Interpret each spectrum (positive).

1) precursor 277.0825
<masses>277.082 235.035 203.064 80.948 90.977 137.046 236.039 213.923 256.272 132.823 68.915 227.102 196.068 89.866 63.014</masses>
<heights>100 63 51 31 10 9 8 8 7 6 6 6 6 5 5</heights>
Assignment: Precursor loses C3H6 to 235.035. By mass alone: 137.046 C5H5N4O+. Formula: undetermined. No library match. Elutes at 214 s.

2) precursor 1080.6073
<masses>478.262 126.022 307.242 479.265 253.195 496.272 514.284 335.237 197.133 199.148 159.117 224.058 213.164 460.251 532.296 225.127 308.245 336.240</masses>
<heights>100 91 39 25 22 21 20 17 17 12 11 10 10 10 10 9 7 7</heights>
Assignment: Ion formula probably C52H94N3O16S2+. Class: Steroids and steroid derivatives. This ion alone may not settle the call. Elutes at 206 s.
Annotated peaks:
  126.022 = C2H8NO3S+
  159.117 = C12H15+
  197.133 = C15H17+
  199.148 = C15H19+
  213.164 = C16H21+
  224.058 = C7H14NO5S+
  253.195 = C19H25+
  496.272 = C26H42NO6S+

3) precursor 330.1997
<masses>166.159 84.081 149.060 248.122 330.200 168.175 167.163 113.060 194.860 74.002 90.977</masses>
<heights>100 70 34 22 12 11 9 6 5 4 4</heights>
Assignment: By mass alone: 166.159 C11H20N+, 113.060 C6H9O2+, 84.081 C5H10N+. Formula: undetermined. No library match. Elutes at 223 s.

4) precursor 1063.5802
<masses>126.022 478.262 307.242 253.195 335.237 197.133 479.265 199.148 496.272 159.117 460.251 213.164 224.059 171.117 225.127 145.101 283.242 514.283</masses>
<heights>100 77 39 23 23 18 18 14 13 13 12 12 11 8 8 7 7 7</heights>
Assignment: Ion formula probably C52H91N2O16S2+. Class: Steroids and steroid derivatives. Elutes at 206 s.
Ranked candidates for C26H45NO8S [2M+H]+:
  30% CC(CC(O)C(=O)NCCS(=O)(=O)O)C1CCC2C3C(O)CC4CC(O)CCC4(C)C3CC(O)C12C
  5% CC(CC(O)C(=O)NCCS(=O)(=O)O)C1CC(O)C2C3C(O)CC4CC(O)CCC4(C)C3CCC12C
  65% not listed
Annotated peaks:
  126.022 = C2H8NO3S+
  145.101 = C11H13+
  159.117 = C12H15+
  171.117 = C13H15+
  197.133 = C15H17+
  199.148 = C15H19+
  213.164 = C16H21+
  224.059 = C7H14NO5S+
  253.195 = C19H25+
  283.242 = C21H31+
  460.251 = C26H38NO4S+
  478.262 = C26H40NO5S+
  514.283 = C26H44NO7S+

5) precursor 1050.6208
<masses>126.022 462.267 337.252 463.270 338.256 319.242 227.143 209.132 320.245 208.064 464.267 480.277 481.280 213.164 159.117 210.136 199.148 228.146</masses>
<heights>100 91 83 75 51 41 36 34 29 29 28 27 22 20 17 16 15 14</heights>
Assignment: By mass alone: 159.117 C12H15+. Formula: undetermined. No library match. Elutes at 219 s.

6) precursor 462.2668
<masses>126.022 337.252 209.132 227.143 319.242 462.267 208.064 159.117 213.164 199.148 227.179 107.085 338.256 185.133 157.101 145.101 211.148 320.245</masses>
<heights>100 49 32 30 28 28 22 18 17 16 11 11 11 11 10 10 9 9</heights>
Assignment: Ion formula probably C26H40NO4S+. May be an in-source fragment. Elutes at 217 s.
Annotated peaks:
  107.085 = C8H11+
  126.022 = C2H8NO3S+
  145.101 = C11H13+
  157.101 = C12H13+
  159.117 = C12H15+
  185.133 = C14H17+
  199.148 = C15H19+
  208.064 = C7H14NO4S+
  209.132 = C16H17+
  211.148 = C16H19+
  213.164 = C16H21+
  227.143 = C16H19O+
  227.179 = C17H23+
  319.242 = C24H31+
  337.252 = C24H33O+
  462.267 = C26H40NO4S+ precursor

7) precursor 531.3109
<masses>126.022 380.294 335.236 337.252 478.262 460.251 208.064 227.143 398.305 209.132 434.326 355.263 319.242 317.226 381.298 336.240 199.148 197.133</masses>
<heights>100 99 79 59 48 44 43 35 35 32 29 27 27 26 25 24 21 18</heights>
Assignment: Likely formula C26H43NO7S ([M+NH4]+, ion C26H47N2O7S+). A better scan would help confirm this. Elutes at 216 s.
Ranked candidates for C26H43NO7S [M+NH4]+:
  10% CC(CCC(=O)NCCS(=O)(=O)O)C1CCC2C3C(=O)C(O)C4CC(O)CCC4(C)C3CCC12C (in silico)
  10% 7-oxo-taurodeoxycholate, CC(CCC(=O)NCCS(=O)(=O)O)C1CCC2C3C(=O)CC4CC(O)CCC4(C)C3CC(O)C12C
  80% not listed
Annotated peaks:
  126.022 = C2H8NO3S+
  197.133 = C15H17+
  199.148 = C15H19+
  208.064 = C7H14NO4S+
  227.143 = C16H19O+
  355.263 = C24H35O2+
  434.326 = C26H44NO4+
  460.251 = C26H38NO4S+
  478.262 = C26H40NO5S+

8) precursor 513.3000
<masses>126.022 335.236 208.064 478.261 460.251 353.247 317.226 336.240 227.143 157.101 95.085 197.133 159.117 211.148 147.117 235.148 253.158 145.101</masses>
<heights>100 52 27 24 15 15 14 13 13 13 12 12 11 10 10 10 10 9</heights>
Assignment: Ion formula probably C26H45N2O6S+. This ion alone may not settle the call. Elutes at 214 s.
Annotated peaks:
  95.085 = C7H11+
  126.022 = C2H8NO3S+
  145.101 = C11H13+
  147.117 = C11H15+
  157.101 = C12H13+
  159.117 = C12H15+
  197.133 = C15H17+
  208.064 = C7H14NO4S+
  211.148 = C16H19+
  227.143 = C16H19O+
  460.251 = C26H38NO4S+
  478.261 = C26H40NO5S+

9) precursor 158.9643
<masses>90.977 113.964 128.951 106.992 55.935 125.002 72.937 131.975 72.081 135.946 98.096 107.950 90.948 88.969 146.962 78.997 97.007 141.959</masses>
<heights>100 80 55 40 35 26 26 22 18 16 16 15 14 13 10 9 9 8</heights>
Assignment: Reads as inorganic or metal-containing ion. A better scan would help confirm this. Elutes at 212 s.

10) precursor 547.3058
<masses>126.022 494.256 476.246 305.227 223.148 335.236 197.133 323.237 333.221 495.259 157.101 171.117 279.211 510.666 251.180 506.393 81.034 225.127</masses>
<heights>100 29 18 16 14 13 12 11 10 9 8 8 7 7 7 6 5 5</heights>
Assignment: Ion formula probably C26H47N2O8S+. A better scan would help confirm this. Elutes at 202 s.
Annotated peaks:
  81.034 = C5H5O+
  126.022 = C2H8NO3S+
  157.101 = C12H13+
  171.117 = C13H15+
  197.133 = C15H17+
  223.148 = C17H19+
  251.180 = C19H23+
  305.227 = C23H29+
  476.246 = C26H38NO5S+
  494.256 = C26H40NO6S+

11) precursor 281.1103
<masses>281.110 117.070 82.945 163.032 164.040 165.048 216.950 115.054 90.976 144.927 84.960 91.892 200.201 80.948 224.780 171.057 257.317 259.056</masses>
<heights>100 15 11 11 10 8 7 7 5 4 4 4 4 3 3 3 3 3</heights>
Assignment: The ion is C17H17N2S+. This ion alone may not settle the call. Elutes at 197 s.

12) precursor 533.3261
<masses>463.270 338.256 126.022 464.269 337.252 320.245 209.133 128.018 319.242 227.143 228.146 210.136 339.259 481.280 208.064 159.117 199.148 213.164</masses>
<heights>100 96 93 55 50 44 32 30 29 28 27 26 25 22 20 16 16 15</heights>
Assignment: Ion formula probably C26H49N2O7S+. Class: Steroids and steroid derivatives. Elutes at 217 s.
Annotated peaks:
  126.022 = C2H8NO3S+
  159.117 = C12H15+
  199.148 = C15H19+
  208.064 = C7H14NO4S+
  210.136 = C11H18N2O2+•
  213.164 = C16H21+
  227.143 = C16H19O+
  320.245 = C19H32N2O2+•
  338.256 = C19H34N2O3+•
  464.269 = C22H42NO7S+

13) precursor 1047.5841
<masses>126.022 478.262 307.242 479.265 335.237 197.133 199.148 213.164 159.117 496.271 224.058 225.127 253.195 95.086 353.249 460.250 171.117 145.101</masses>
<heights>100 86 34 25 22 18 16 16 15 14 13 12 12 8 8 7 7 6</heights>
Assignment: By mass alone: 171.117 C13H15+, 159.117 C12H15+, 145.101 C11H13+, 95.086 C7H11+. Formula: undetermined. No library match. Elutes at 205 s.

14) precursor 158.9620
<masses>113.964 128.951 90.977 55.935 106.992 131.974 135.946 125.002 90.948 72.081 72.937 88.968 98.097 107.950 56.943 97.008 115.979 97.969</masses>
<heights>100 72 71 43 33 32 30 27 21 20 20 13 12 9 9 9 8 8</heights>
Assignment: Reads as inorganic or metal-containing ion. Elutes at 196 s.

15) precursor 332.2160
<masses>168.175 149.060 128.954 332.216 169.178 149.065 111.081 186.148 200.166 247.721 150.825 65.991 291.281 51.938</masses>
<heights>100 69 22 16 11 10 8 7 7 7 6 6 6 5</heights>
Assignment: By mass alone: 168.175 C11H22N+, 111.081 C7H11O+. Formula: undetermined. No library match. Elutes at 215 s.

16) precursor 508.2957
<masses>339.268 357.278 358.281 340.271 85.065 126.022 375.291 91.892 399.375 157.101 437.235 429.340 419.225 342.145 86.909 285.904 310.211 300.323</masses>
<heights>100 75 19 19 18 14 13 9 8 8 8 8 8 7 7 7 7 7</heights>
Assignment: By mass alone: 157.101 C12H13+, 85.065 C5H9O+. Formula: undetermined. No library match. Elutes at 200 s.

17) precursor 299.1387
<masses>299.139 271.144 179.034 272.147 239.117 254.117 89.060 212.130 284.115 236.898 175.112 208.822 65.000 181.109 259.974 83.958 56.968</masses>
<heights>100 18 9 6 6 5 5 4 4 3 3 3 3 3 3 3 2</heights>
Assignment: Ion formula probably C17H19N2O3+. Elutes at 217 s.
Ranked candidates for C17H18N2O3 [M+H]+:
  13% Cc1cc2cc(C3CCC(=O)NC3=O)c(C)nc2cc1CO
  87% not listed
Annotated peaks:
  175.112 = C12H15O+
  212.130 = C14H16N2+•
  239.117 = C15H15N2O+
  254.117 = C16H16NO2+
  271.144 = C16H19N2O2+
  284.115 = C16H16N2O3+•
  299.139 = C17H19N2O3+ precursor

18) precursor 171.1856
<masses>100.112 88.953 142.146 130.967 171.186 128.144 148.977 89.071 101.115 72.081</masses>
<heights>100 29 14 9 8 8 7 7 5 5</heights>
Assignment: Likely formula C10H22N2 ([M+H]+, ion C10H23N2+). Elutes at 200 s.
Ranked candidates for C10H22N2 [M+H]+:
  17% N,N,N',N'-tetraethylethene-1,2-diamine, CCN(C=CN(CC)CC)CC
  83% not listed
Annotated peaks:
  72.081 = C4H10N+
  100.112 = C6H14N+
  128.144 = C8H18N+
  171.186 = C10H23N2+ precursor

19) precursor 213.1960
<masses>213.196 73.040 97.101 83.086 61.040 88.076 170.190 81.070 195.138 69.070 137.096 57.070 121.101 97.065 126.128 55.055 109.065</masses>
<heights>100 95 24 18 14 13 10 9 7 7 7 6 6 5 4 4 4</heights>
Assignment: Likely formula C12H24N2O ([M+H]+, ion C12H25N2O+). Elutes at 221 s.
Annotated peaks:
  55.055 = C4H7+
  57.070 = C4H9+
  69.070 = C5H9+
  73.040 = C2H5N2O+
  81.070 = C6H9+
  83.086 = C6H11+
  88.076 = C4H10NO+
  97.065 = C6H9O+
  97.101 = C7H13+
  109.065 = C7H9O+
  121.101 = C9H13+
  126.128 = C8H16N+
  170.190 = C11H24N+
  213.196 = C12H25N2O+ precursor

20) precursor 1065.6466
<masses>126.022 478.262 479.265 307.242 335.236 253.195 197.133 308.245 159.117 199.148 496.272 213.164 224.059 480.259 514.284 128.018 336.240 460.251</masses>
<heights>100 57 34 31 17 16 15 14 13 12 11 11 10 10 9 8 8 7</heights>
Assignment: By mass alone: 159.117 C12H15+. Formula: undetermined. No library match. Elutes at 204 s.

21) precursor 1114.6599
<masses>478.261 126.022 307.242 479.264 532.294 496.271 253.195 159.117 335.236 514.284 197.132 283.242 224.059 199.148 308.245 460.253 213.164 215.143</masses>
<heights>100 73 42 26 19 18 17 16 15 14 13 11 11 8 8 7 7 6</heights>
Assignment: By mass alone: 159.117 C12H15+. Formula: undetermined. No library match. Elutes at 206 s.

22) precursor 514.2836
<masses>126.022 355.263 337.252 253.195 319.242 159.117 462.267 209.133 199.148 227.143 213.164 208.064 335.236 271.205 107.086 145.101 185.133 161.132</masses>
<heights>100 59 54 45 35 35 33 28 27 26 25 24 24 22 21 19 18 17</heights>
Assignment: Ion formula probably C26H44NO7S+. Class: Steroids and steroid derivatives. Elutes at 216 s.
Annotated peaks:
  107.086 = C8H11+
  126.022 = C2H8NO3S+
  145.101 = C11H13+
  159.117 = C12H15+
  161.132 = C12H17+
  185.133 = C14H17+
  199.148 = C15H19+
  208.064 = C7H14NO4S+
  209.133 = C16H17+
  213.164 = C16H21+
  227.143 = C16H19O+
  253.195 = C19H25+
  271.205 = C19H27O+
  319.242 = C24H31+
  335.236 = C24H31O+
  337.252 = C24H33O+
  355.263 = C24H35O2+

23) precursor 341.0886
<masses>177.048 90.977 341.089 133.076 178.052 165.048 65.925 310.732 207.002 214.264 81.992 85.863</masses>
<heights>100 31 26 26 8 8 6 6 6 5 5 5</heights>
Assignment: Likely formula C17H16N4S2 ([M+H]+, ion C17H17N4S2+). Class: Benzimidazoles. Elutes at 213 s.
Ranked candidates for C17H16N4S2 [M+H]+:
  14% Cc1ccc2nc(SCSc3nc4ccc(C)cc4[nH]3)[nH]c2c1 (in silico)
  8% Cn1c(SCSc2nc3ccccc3n2C)nc2ccccc21
  78% not listed
Annotated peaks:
  133.076 = C8H9N2+
  165.048 = C8H9N2S+
  177.048 = C9H9N2S+
  341.089 = C17H17N4S2+ precursor

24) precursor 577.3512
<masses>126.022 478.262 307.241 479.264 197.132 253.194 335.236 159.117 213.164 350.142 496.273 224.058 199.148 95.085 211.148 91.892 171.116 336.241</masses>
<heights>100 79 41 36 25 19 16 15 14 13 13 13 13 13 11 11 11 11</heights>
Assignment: Likely formula C28H49NO8S ([M+NH4]+, ion C28H53N2O8S+). Class: Steroids and steroid derivatives. Elutes at 206 s.
Annotated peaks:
  95.085 = C7H11+
  126.022 = C2H8NO3S+
  159.117 = C12H15+
  171.116 = C13H15+
  197.132 = C15H17+
  199.148 = C15H19+
  211.148 = C16H19+
  213.164 = C16H21+
  224.058 = C7H14NO5S+
  253.194 = C19H25+
  335.236 = C16H35N2O3S+
  336.241 = C19H32N2O3+•
  478.262 = C26H40NO5S+
  496.273 = C26H42NO6S+

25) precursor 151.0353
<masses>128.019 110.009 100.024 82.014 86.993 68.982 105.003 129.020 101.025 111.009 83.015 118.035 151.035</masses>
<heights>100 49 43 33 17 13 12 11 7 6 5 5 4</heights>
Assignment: Likely magnesium adduct ion: MgC5H7N2O2+. Elutes at 213 s.

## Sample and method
Sample origin: Mus sp.
MS platform: Q Exactive
Material: small intestine lumen contents
Dataset: Mice GI lumen contents
